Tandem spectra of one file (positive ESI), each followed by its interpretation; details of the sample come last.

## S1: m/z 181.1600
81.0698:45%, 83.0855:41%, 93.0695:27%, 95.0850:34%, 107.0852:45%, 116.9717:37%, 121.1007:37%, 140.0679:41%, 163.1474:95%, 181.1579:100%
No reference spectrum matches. No confident formula. Small ions: 121.1007 C9H13+, 107.0852 C8H11+, 95.0850 C7H11+, 93.0695 C7H9+, 83.0855 C6H11+, 81.0698 C6H9+. Elutes at 9.1 min.

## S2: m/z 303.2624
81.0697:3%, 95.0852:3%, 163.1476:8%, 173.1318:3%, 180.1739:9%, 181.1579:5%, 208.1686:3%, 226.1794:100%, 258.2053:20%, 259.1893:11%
Tentative composition C16H35N2O3+. (p = 0.60). Elutes at 9.1 min.
Peak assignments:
- 163.1476 C12H19+
- 226.1794 C13H24NO2+ (C3H11NO lost)
- 258.2053 C14H28NO3+ (C2H7N lost)

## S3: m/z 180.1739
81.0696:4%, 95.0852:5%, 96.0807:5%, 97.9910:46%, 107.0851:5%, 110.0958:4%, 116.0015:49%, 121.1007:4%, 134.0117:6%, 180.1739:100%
Composition C12H22N+; not identified further. A better scan would help confirm this. Elutes at 9.1 min.

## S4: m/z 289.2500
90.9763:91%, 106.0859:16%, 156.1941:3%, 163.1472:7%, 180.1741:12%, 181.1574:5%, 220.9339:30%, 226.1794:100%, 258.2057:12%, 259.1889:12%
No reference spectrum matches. No confident formula. Small ions: 163.1472 C12H19+, 106.0859 C4H12NO2+. Elutes at 9.1 min.

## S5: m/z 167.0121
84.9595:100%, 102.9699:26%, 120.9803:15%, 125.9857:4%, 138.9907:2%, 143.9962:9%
Likely inorganic or metal-containing ion. (p = 0.80). Elutes at 9.1 min.

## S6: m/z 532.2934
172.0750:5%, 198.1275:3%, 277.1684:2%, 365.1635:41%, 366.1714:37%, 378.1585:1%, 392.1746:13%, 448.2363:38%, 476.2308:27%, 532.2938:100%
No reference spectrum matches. Formula candidates: C35H38N3O2+, score 0.61. The first would be C35H37N3O2 as [M+H]+. Assuming C35H38N3O2+: fragment formulas: 476.2308 C31H30N3O2+, 448.2363 C30H30N3O+, 392.1746 C26H22N3O+, 365.1635 C25H21N2O+, 277.1684 C19H21N2+, 198.1275 C14H16N+, 172.0750 C11H10NO+. Losses from the precursor: C4H8 to 476.2308. Elutes at 9.2 min.

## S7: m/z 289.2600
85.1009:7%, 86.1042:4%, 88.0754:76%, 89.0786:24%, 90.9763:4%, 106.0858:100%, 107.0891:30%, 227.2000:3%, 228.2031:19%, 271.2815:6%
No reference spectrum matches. No confident formula. Small ions: 106.0858 C4H12NO2+, 88.0754 C4H10NO+, 85.1009 C6H13+. Elutes at 9.2 min.

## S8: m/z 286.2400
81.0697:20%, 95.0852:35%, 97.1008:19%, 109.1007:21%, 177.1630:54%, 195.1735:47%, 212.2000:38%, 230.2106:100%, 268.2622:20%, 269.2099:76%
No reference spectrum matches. No confident formula. Small ions: 81.0697 C6H9+. Elutes at 9.2 min.

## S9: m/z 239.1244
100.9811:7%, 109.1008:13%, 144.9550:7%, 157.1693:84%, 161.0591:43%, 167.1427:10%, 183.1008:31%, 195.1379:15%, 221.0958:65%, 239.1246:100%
Composition C11H20NaO4+; not identified further. Another ion of the same compound would help confirm this. Elutes at 9.2 min.

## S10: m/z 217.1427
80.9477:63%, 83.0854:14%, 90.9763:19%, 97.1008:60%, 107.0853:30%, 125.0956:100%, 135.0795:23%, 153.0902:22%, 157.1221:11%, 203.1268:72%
[M+H]+ of C11H20O4; best candidate, uncertain: Dimethyl azelate, COC(=O)CCCCCCCC(=O)OC. Likely class: Fatty Acyls. (p = 0.70). Elutes at 9.2 min.
Peak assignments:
- 83.0854 C6H11+
- 97.1008 C7H13+
- 107.0853 C8H11+
- 125.0956 C8H13O+ (C3H8O3 lost)
- 135.0795 C9H11O+ (C2H10O3 lost)
- 153.0902 C9H13O2+ (C2H8O2 lost)
- 157.1221 C9H17O2+ (C2H4O2 lost)
- 203.1268 C10H19O4+ (CH2 lost)
Chance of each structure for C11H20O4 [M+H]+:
- Dimethyl azelate, COC(=O)CCCCCCCC(=O)OC, p=0.70
- 10-Methoxy-10-oxodecanoic acid, COC(=O)CCCCCCCCC(=O)O, p=0.04
- none of these, p=0.26

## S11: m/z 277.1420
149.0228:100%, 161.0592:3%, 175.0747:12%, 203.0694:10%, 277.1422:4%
C16H21O4+; most likely C16H20O4 as [M+H]+. No structure assigned. (p = 0.70). Elutes at 9.2 min.
Peak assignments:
- 149.0228 C8H5O3+
- 175.0747 C11H11O2+
- 203.0694 C12H11O3+ (C4H10O lost)
- 277.1422 C16H21O4+ precursor

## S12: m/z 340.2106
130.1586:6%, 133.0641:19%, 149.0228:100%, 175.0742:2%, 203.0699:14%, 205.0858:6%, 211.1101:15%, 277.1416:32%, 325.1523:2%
C18H30NO5+; most likely C18H26O5 as [M+NH4]+. No structure assigned. (p = 0.78). Elutes at 9.2 min.
Peak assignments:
- 133.0641 C9H9O+
- 149.0228 C8H5O3+
- 211.1101 C15H15O+
- 277.1416 C16H21O4+ (C2H9NO lost)

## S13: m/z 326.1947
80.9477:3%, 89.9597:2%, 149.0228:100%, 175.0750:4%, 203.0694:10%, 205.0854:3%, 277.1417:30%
C17H28NO5+; most likely C17H24O5 as [M+NH4]+. No structure assigned. (p = 0.84). Elutes at 9.3 min.
Peak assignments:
- 149.0228 C8H5O3+
- 277.1417 C16H21O4+ (CH7NO lost)

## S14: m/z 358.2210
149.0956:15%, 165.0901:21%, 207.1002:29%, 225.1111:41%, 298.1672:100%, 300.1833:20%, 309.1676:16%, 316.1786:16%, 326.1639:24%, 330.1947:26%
C18H32NO6+; most likely C18H28O6 as [M+NH4]+. No structure assigned. Elutes at 9.3 min.

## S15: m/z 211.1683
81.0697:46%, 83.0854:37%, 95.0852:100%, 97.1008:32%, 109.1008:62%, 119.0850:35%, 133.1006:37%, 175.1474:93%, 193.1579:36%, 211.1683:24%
Likely the lipid FA 13:1;O (C13H24O3, [M+H-H2O]+). (p = 0.72). Elutes at 9.3 min.
Peak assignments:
- 81.0697 C6H9+
- 83.0854 C6H11+
- 95.0852 C7H11+
- 97.1008 C7H13+
- 109.1008 C8H13+
- 133.1006 C10H13+ (C3H10O2 lost)
- 175.1474 C13H19+ (2 H2O lost)
- 193.1579 C13H21O+ (H2O lost)
- 211.1683 C13H23O2+ precursor

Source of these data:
Source given for the study: environmental samples
MS platform: Q Exactive
Study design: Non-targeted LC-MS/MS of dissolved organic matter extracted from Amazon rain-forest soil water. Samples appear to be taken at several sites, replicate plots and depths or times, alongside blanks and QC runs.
Sample metadata: material: soil dissolved organic matter; extract: solid phase extraction (PPL), methanol; method: C18 reverse phase, positive mode, Q Exactive
Dataset: Soil DOM
